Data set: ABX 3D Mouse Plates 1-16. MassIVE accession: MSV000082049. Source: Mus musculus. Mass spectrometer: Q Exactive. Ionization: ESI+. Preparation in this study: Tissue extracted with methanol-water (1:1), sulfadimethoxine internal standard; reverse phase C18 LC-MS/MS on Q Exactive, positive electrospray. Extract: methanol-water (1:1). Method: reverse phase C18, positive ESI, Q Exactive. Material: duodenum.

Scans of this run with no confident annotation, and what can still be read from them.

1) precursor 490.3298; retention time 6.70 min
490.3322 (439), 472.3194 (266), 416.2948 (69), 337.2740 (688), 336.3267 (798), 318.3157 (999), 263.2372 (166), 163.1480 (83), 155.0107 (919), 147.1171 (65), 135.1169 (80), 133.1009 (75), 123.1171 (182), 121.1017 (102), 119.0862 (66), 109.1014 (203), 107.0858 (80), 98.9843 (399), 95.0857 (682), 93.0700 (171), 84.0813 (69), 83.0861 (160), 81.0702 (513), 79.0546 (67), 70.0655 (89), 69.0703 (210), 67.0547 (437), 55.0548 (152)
Probably LPE O-20:3, C25H48NO6P, as [M+H]+. (p = 0.89).
Peak assignments: 490.3322 C25H49NO6P+ (precursor) | 472.3194 C25H47NO5P+ | 416.2948 C22H43NO4P+ | 337.2740 C21H37O3+ | 336.3267 C22H42NO+ | 318.3157 C22H40N+ | 263.2372 C18H31O+ | 163.1480 C12H19+ | 155.0107 C3H8O5P+ | 147.1171 C11H15+ | 135.1169 C10H15+ | 133.1009 C10H13+ | 123.1171 C9H15+ | 121.1017 C9H13+ | 119.0862 C9H11+ | 109.1014 C8H13+ | 107.0858 C8H11+ | 98.9843 H4O4P+ | 95.0857 C7H11+ | 93.0700 C7H9+ | 84.0813 C5H10N+ | 83.0861 C6H11+ | 81.0702 C6H9+ | 79.0546 C6H7+ | 70.0655 C4H8N+ | 69.0703 C5H9+ | 67.0547 C5H7+ | 55.0548 C4H7+

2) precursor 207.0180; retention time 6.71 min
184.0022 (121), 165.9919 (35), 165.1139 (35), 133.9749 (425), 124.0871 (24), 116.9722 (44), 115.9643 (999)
Likely inorganic or metal-containing ion. This scan alone may not settle the call. (p = 0.78)

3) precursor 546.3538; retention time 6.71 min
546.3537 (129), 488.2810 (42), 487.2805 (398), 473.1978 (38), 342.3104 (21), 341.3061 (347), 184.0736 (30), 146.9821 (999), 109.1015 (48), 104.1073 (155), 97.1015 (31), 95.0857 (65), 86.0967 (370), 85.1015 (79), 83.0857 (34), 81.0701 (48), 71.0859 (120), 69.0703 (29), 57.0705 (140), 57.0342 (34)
C26H54NNaO7P+; most likely C26H54NO7P as [M+Na]+. No structure assigned. (p = 1.00).
Peak assignments: 546.3537 C26H54NNaO7P+ (precursor) | 487.2805 C23H45NaO7P+ | 341.3061 C21H41O3+ | 146.9821 C2H5NaO4P+ | 109.1015 C8H13+ | 104.1073 C5H14NO+ | 95.0857 C7H11+ | 86.0967 C5H12N+ | 85.1015 C6H13+ | 81.0701 C6H9+ | 71.0859 C5H11+ | 57.0705 C4H9+

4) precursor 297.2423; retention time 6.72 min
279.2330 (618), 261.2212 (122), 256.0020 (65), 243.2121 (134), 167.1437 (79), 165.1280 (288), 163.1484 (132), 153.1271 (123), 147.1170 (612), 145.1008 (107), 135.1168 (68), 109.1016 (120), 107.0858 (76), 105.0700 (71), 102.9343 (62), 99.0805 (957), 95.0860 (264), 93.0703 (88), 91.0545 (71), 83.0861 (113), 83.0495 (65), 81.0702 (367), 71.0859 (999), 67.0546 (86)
Tentatively the lipid FA 18:2;O (C18H32O3, [M+H]+). (p = 0.68).
Peak assignments: 279.2330 C18H31O2+ | 261.2212 C18H29O+ | 243.2121 C18H27+ | 167.1437 C11H19O+ | 165.1280 C11H17O+ | 163.1484 C12H19+ | 153.1271 C10H17O+ | 147.1170 C11H15+ | 145.1008 C11H13+ | 135.1168 C10H15+ | 109.1016 C8H13+ | 107.0858 C8H11+ | 105.0700 C8H9+ | 99.0805 C6H11O+ | 95.0860 C7H11+ | 93.0703 C7H9+ | 91.0545 C7H7+ | 83.0861 C6H11+ | 83.0495 C5H7O+ | 81.0702 C6H9+ | 71.0859 C5H11+ | 67.0546 C5H7+

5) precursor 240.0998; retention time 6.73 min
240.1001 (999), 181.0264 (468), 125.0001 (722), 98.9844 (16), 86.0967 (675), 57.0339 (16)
Tentatively C[N+](C)(C)CCOP(=O)(O)OCCC=O or a related isomer (C8H19NO5P, [M]+). (p = 0.50).
Ranked candidates: Glycero-3-phosphocholine, C[N+](C)(C)CCOP(=O)([O-])OCC(O)CO as [M+H-H2O]+ 0.30 | C[N+](C)(C)CCOP(=O)(O)OCCC=O as [M]+ 0.21 | C[N+](C)(C)CCOP(=O)([O-])OCC1CO1 as [M+H]+ 0.06 | 2-oxopropyl 2-(trimethylazaniumyl)ethyl phosphate, CC(=O)COP(=O)([O-])OCC[N+](C)(C)C as [M]+ 0.06 | other 0.37
Peak assignments: 240.1001 C8H19NO5P+ (precursor) | 181.0264 C5H10O5P+ | 125.0001 C2H6O4P+ | 86.0967 C5H12N+

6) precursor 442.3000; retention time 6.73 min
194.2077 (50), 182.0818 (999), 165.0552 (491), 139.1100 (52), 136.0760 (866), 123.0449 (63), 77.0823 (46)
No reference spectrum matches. Formula: undetermined. Low-mass fragments fit 136.0760 C8H10NO+, 123.0449 C7H7O2+. Commonly read as 136.0760 (tyrosine immonium), though other structures fit.

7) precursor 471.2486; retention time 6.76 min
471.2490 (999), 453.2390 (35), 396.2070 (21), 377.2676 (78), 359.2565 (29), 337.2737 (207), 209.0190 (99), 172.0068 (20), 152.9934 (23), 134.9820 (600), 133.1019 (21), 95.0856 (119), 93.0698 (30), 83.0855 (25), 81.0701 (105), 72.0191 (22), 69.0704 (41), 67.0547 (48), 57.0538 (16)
Tentatively CCCCCC=CCC=CCCCCCCCC(=O)OCC(O)COP(=O)(O)OC or a related isomer (C22H41O7P, [M+Na]+). Likely class: Glycerophospholipids. (p = 0.55).
Ranked candidates for C22H41O7P [M+Na]+: CCCCCC=CCC=CCCCCCCCC(=O)OCC(O)COP(=O)(O)OC 0.55 | CCCCCC=CCC=CCCCCCCCC(=O)OC(CO)COP(=O)(O)OC (in silico) 0.06 | other 0.39
Peak assignments: 471.2490 C22H41NaO7P+ (precursor) | 453.2390 C22H39NaO6P+ | 377.2676 C21H38NaO4+ | 359.2565 C21H36NaO3+ | 337.2737 C21H37O3+ | 209.0190 C4H11NaO6P+ | 134.9820 CH5NaO4P+ | 95.0856 C7H11+ | 93.0698 C7H9+ | 83.0855 C6H11+ | 81.0701 C6H9+ | 69.0704 C5H9+ | 67.0547 C5H7+

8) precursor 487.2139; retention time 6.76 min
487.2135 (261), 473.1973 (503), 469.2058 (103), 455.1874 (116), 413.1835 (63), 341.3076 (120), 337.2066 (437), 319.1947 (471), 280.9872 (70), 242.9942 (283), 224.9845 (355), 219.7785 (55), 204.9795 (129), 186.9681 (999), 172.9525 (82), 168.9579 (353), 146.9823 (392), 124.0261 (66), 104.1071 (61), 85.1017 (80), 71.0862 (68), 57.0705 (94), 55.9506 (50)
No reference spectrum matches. Formula: undetermined. Neutral losses: CH4O to 455.1874. Low-mass fragments fit 104.1071 C5H14NO+, 85.1017 C6H13+, 71.0862 C5H11+, 57.0705 C4H9+.

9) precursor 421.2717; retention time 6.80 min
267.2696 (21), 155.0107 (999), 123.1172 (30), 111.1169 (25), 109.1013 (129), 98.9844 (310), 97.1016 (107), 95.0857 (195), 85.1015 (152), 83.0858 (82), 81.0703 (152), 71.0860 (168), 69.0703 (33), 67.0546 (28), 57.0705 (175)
Ion formula probably C21H42O6P+. (p = 0.74).
Ranked candidates for C21H41O6P [M+H]+: CPA(18:0/0:0), CCCCCCCCCCCCCCCCCC(=O)OCC1COP(=O)(O)O1 0.41 | other 0.59
Peak assignments: 155.0107 C3H8O5P+ | 109.1013 C8H13+ | 98.9844 H4O4P+ | 97.1016 C7H13+ | 95.0857 C7H11+ | 85.1015 C6H13+ | 83.0858 C6H11+ | 81.0703 C6H9+ | 71.0860 C5H11+ | 57.0705 C4H9+

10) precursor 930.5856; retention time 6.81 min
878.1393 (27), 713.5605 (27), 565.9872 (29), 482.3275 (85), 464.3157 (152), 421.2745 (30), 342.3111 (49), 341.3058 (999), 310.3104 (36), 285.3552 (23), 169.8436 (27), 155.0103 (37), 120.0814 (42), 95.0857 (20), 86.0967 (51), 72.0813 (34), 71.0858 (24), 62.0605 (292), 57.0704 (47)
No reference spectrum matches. Formula: undetermined. Low-mass fragments fit 86.0967 C5H12N+, 62.0605 C2H8NO+.

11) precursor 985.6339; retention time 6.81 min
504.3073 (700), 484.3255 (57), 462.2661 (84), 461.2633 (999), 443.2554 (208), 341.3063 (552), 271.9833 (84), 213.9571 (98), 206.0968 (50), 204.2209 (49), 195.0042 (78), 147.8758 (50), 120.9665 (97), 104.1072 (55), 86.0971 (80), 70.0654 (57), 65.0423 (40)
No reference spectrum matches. Formula: undetermined. Low-mass fragments fit 104.1072 C5H14NO+, 86.0971 C5H12N+, 70.0654 C4H8N+.

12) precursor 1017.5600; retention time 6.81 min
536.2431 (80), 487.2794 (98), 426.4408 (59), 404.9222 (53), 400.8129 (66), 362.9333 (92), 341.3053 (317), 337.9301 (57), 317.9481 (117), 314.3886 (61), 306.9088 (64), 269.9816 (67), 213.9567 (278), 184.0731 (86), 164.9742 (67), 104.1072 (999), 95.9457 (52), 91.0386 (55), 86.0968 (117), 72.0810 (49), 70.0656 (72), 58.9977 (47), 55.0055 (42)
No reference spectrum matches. Formula: undetermined. Low-mass fragments fit 104.1072 C5H14NO+, 91.0386 C3H7O3+, 86.0968 C5H12N+, 70.0656 C4H8N+. Commonly read as 104.1072 (choline), though other structures fit.

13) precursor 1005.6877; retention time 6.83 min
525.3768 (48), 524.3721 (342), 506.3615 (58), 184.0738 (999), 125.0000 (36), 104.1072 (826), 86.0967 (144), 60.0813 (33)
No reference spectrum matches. Formula: undetermined. Low-mass fragments fit 104.1072 C5H14NO+, 86.0967 C5H12N+. Commonly read as 104.1072 (choline), though other structures fit.

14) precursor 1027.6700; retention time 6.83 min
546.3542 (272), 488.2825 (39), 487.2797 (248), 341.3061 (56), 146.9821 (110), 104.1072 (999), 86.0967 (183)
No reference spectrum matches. Formula: undetermined. Low-mass fragments fit 104.1072 C5H14NO+, 86.0967 C5H12N+. Commonly read as 104.1072 (choline), though other structures fit.

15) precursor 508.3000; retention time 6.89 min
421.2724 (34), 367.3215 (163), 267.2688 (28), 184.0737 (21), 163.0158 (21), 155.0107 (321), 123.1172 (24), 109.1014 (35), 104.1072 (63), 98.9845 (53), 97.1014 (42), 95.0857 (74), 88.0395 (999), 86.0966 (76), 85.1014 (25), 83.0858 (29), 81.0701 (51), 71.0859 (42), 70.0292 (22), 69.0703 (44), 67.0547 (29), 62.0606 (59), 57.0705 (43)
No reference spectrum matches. Formula: undetermined. Low-mass fragments fit 104.1072 C5H14NO+, 95.0857 C7H11+, 88.0395 C3H6NO2+, 86.0966 C5H12N+, 81.0701 C6H9+, 62.0606 C2H8NO+.

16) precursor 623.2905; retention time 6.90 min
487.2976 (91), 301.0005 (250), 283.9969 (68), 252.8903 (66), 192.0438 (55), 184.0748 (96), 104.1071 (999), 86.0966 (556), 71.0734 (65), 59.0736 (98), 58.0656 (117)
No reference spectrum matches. Formula: undetermined. Low-mass fragments fit 104.1071 C5H14NO+, 86.0966 C5H12N+, 58.0656 C3H8N+. Commonly read as 104.1071 (choline), though other structures fit.

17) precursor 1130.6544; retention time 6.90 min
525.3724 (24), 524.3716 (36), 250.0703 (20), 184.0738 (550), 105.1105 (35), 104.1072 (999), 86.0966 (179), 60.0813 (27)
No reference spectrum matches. Formula: undetermined. Low-mass fragments fit 104.1072 C5H14NO+, 86.0966 C5H12N+. Commonly read as 104.1072 (choline), though other structures fit.

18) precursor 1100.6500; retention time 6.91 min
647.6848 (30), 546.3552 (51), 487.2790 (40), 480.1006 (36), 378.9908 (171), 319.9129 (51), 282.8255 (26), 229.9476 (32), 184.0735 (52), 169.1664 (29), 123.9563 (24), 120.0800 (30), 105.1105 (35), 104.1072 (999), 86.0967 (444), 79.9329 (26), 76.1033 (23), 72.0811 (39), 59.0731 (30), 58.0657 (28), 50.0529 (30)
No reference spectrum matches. Formula: undetermined. Low-mass fragments fit 104.1072 C5H14NO+, 86.0967 C5H12N+. Commonly read as 104.1072 (choline), though other structures fit.

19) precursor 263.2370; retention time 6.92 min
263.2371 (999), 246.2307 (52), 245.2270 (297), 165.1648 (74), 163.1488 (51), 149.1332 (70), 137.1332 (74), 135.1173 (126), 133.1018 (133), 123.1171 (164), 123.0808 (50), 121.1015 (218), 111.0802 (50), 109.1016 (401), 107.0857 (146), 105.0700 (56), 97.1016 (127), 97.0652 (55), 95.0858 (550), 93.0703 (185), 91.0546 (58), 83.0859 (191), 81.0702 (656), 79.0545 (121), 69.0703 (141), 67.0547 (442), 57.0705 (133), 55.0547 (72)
The ion is C18H31O+. (p = 1.00).
Peak assignments: 263.2371 C18H31O+ (precursor) | 245.2270 C18H29+ | 165.1648 C12H21+ | 163.1488 C12H19+ | 149.1332 C11H17+ | 137.1332 C10H17+ | 135.1173 C10H15+ | 133.1018 C10H13+ | 123.1171 C9H15+ | 123.0808 C8H11O+ | 121.1015 C9H13+ | 111.0802 C7H11O+ | 109.1016 C8H13+ | 107.0857 C8H11+ | 105.0700 C8H9+ | 97.1016 C7H13+ | 97.0652 C6H9O+ | 95.0858 C7H11+ | 93.0703 C7H9+ | 91.0546 C7H7+ | 83.0859 C6H11+ | 81.0702 C6H9+ | 79.0545 C6H7+ | 69.0703 C5H9+ | 67.0547 C5H7+ | 57.0705 C4H9+ | 55.0547 C4H7+
